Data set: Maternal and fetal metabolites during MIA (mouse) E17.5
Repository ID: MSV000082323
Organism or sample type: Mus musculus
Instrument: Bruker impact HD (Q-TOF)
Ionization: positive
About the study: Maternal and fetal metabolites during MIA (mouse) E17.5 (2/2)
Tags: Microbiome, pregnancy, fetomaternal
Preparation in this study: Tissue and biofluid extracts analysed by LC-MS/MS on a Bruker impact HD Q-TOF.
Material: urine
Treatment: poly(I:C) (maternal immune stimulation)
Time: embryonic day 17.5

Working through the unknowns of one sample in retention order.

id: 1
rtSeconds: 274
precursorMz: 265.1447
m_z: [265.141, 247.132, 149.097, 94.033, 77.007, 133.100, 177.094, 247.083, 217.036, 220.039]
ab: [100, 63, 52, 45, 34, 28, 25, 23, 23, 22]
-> Tentative composition C15H21O4+.

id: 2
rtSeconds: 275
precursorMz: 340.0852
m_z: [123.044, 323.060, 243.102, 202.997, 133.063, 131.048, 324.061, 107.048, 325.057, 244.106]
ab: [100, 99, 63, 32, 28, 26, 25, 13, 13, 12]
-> Tentative composition C15H18NO6S+.
Assigned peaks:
123.044 C7H7O2+
131.048 C9H7O+
243.102 C15H15O3+ (loss of H3NO3S)
323.060 C15H15O6S+ (loss of NH3)

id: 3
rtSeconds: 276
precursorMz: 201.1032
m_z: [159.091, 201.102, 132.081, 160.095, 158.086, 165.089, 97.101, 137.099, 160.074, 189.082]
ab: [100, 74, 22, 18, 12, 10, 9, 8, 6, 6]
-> Tentative composition C12H13N2O+.
Assigned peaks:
132.081 C9H10N+ (loss of C3H3NO)
159.091 C10H11N2+ (loss of C2H2O)
201.102 C12H13N2O+ precursor

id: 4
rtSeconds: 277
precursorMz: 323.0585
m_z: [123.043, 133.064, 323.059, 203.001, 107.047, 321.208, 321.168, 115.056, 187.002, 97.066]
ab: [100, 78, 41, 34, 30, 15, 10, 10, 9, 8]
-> Likely formula C15H14O6S ([M+H]+, ion C15H15O6S+). This scan alone may not settle the call.
Structure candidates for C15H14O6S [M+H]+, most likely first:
O=S(=O)(O)Oc1ccc(C2COc3cc(O)ccc3C2)cc1 30%
something else 70%
Assigned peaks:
97.066 C6H9O+
123.043 C7H7O2+
133.064 C9H9O+
203.001 C7H7O5S+
323.059 C15H15O6S+ precursor

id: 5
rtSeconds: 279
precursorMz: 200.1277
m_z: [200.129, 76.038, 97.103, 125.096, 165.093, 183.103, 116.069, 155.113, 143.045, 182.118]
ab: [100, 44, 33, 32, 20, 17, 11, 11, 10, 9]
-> Composition C10H18NO3+; not identified further. This scan alone may not settle the call.

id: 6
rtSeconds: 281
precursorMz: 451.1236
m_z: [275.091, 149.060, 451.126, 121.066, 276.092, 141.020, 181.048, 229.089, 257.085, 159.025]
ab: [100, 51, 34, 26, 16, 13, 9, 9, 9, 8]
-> Composition C21H23O11+; not identified further. This scan alone may not settle the call.
Assigned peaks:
121.066 C8H9O+
149.060 C9H9O2+
181.048 C9H9O4+
275.091 C15H15O5+
451.126 C21H23O11+ precursor

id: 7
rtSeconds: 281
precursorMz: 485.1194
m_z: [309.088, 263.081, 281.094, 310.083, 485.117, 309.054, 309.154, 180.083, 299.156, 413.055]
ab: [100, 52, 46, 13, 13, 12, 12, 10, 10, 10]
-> Likely formula C23H20N2O10 ([M+H]+, ion C23H21N2O10+). This scan alone may not settle the call.
Assigned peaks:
263.081 C16H11N2O2+
309.088 C17H13N2O4+
485.117 C23H21N2O10+ precursor

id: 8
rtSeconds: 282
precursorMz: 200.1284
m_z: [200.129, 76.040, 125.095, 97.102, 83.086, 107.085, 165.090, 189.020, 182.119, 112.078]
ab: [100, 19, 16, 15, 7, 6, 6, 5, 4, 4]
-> Likely formula C10H17NO3 ([M+H]+, ion C10H18NO3+).
Assigned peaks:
76.040 C2H6NO2+
83.086 C6H11+
97.102 C7H13+
107.085 C8H11+ (loss of C2H7NO3)
125.095 C8H13O+ (loss of C2H5NO2)
165.090 C10H13O2+ (loss of H2O + NH3)
200.129 C10H18NO3+ precursor

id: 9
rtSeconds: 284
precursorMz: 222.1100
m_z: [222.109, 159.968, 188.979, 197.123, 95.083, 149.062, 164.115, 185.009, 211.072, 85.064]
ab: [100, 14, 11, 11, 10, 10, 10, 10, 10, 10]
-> Composition C10H17NNaO3+; not identified further. This ion alone may not settle the call.

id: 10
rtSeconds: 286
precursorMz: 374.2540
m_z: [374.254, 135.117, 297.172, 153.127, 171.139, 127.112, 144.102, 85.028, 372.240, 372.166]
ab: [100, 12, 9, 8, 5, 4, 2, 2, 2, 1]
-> Likely formula C19H35NO6 ([M+H]+, ion C19H36NO6+).
Structure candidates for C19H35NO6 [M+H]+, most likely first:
CCCCCC(O)C1CCC(CC(=O)OC(CC(=O)[O-])C[N+](C)(C)C)O1 (in silico) 12%
something else 88%
Assigned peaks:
85.028 C4H5O2+
127.112 C8H15O+
135.117 C10H15+
144.102 C7H14NO2+
153.127 C10H17O+
171.139 C10H19O2+
297.172 C16H25O5+ (loss of C3H11NO)
374.254 C19H36NO6+ precursor

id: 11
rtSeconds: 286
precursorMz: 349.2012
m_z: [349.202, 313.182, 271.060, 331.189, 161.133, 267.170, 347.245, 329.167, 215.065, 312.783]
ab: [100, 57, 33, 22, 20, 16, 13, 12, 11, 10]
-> Likely formula C20H28O5 ([M+H]+, ion C20H29O5+).

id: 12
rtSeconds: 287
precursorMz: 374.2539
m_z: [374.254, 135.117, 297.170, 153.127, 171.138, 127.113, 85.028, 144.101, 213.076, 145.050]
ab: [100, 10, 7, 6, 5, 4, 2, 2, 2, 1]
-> Likely formula C19H35NO6 ([M+H]+, ion C19H36NO6+).
Structure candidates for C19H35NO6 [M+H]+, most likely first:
CCCCCC(O)C1CCC(CC(=O)OC(CC(=O)[O-])C[N+](C)(C)C)O1 (in silico) 12%
something else 88%
Assigned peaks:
85.028 C4H5O2+
127.113 C8H15O+
135.117 C10H15+
144.101 C7H14NO2+
145.050 C6H9O4+
153.127 C10H17O+
171.138 C10H19O2+
297.170 C16H25O5+ (loss of C3H11NO)
374.254 C19H36NO6+ precursor

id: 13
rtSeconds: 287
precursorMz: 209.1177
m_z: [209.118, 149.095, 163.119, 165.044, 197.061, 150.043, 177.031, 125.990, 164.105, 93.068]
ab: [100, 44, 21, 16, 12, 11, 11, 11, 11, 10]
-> Tentative composition C12H17O3+.

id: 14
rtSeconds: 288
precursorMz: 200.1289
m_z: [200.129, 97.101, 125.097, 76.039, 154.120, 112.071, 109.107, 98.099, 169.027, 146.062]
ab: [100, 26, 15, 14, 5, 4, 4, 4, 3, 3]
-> Likely formula C10H17NO3 ([M+H]+, ion C10H18NO3+).
Assigned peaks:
76.039 C2H6NO2+
97.101 C7H13+
125.097 C8H13O+ (loss of C2H5NO2)
200.129 C10H18NO3+ precursor

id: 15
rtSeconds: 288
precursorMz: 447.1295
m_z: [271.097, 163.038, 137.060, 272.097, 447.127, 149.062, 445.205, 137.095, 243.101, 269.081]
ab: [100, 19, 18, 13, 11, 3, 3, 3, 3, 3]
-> Tentative composition C22H23O10+.
Assigned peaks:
137.060 C8H9O2+
163.038 C9H7O3+
271.097 C16H15O4+
447.127 C22H23O10+ precursor
